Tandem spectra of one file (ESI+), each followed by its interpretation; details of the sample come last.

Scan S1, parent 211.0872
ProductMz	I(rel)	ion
168.069	999
196.062	315
211.088	307	precursor
183.092	225	C12H11N2+ (loss of CO)
197.066	132
110.078	115
140.051	96
181.079	87
142.052	85
167.064	84
184.095	80
121.085	69
91.051	68
128.956	64
198.183	64
95.084	62
106.028	60	C6H4NO+
84.080	59
103.052	59
169.070	59
182.088	55
192.069	55
ID: Ion formula probably C13H11N2O+. This spectrum alone may not be enough to confirm it. Estimated probability 0.61. Elutes at 27 s.
Possible structures for C13H10N2O [M+H]+ (probability): Pyocyanin, C[n+]1c2ccccc2nc2c([O-])cccc21, p=0.49; none of these, p=0.51

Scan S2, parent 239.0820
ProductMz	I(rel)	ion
193.076	999	C13H9N2+ (loss of CH2O2)
194.083	239
168.069	233
180.068	192
183.091	127	C12H11N2+ (loss of C2O2)
154.064	115	C11H8N+ (loss of C3H3NO2)
167.082	110
120.083	100
169.075	100	C11H9N2+ (loss of C3H2O2)
195.062	92
204.948	89
131.981	86
204.087	85
151.117	81
114.108	78
144.071	78
197.066	78
146.058	77
181.078	75
210.065	75
156.037	74
173.091	74
ID: C14H11N2O2+; most likely C14H10N2O2 as [M+H]+. No structure assigned. Estimated probability 0.81. Elutes at 183 s.

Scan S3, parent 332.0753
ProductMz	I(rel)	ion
136.062	999
119.036	167
137.059	130
201.121	102
84.044	92	C4H6NO+
189.086	86
79.918	83
74.957	72
120.055	68	C6H6N3+
202.092	68	C6H12N5O3+
86.100	67
92.027	67
115.091	67
148.066	66
126.054	63	C6H8NO2+
159.094	55
112.051	48	C4H6N3O+
138.057	45
ID: Tentatively Deoxyadenosine monophosphate, Nc1ncnc2c1ncn2C1CC(O)C(COP(=O)(O)O)O1 (C10H14N5O6P, [M+H]+). Estimated probability 0.50. Elutes at 25 s.
Possible structures for C10H14N5O6P [M+H]+ (probability): Deoxyadenosine monophosphate, Nc1ncnc2c1ncn2C1CC(O)C(COP(=O)(O)O)O1, p=0.50; Nc1ncnc2c1ncn2C1CC(OP(=O)(O)O)C(CO)O1, p=0.07; Nc1ncnc2c1ncn2C1OC(COP(=O)(O)O)CC1O, p=0.05; oxetanocin A 4-(dihydrogen phosphate), Nc1ncnc2c1ncn2C1OC(COP(=O)(O)O)C1CO, p=0.04; none of these, p=0.34

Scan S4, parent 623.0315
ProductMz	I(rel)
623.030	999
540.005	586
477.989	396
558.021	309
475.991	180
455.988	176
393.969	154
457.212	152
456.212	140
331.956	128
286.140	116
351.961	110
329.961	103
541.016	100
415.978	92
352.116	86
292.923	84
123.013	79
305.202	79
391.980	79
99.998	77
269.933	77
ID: Unassigned. Elutes at 165 s.

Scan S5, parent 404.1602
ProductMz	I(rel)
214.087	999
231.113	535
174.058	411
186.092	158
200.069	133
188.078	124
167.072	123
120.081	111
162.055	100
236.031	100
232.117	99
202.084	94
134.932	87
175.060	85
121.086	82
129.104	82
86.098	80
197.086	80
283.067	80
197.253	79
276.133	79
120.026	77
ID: Fragments with one fitting formula: 121.086 C5H13O3+, 120.081 C8H10N+. Elutes at 214 s.

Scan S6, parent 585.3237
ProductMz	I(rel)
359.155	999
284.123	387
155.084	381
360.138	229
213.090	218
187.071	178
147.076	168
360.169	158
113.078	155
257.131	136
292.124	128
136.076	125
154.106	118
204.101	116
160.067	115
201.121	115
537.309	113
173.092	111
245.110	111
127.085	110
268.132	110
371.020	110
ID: Fragments with one fitting formula: 147.076 C5H11N2O3+. Elutes at 183 s.

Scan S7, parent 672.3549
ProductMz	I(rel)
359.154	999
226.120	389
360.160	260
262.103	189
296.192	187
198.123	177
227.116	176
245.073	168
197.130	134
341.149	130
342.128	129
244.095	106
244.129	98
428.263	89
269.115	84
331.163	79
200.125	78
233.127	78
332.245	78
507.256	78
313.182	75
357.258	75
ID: No confident match or formula. Elutes at 186 s.

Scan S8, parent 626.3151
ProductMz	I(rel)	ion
286.140	999
456.208	867
171.077	395	C7H11N2O3+
623.032	336
155.082	316	C7H11N2O2+
454.235	295	C25H32N3O5+
287.144	272
624.026	263
189.087	241
457.212	234
286.175	229
622.034	218
541.020	195
343.158	182
211.109	173	C10H15N2O3+
284.163	148
381.188	136
562.121	134
173.088	132
225.863	130
124.950	127
185.057	125
ID: Ion formula probably C27H44N7O10+. This spectrum alone may not be enough to confirm it. Estimated probability 0.65. Elutes at 171 s.
Possible structures for C27H43N7O10 [M+H]+ (probability): CC(C)C(N)C(=O)NCC(=O)N1CCCC1C(=O)N1CC(O)CC1C(=O)NCC(=O)N1CCCC1C(=O)NC(CO)C(=O)O (in silico), p=0.11; none of these, p=0.89

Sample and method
Species named by the depositors: Homo sapiens
Mass spectrometer: maXis
Preparation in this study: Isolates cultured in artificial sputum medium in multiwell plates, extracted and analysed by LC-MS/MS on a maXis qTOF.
Medium: artificial sputum medium
Material: culture
Title: CF Strains ASM Media
Repository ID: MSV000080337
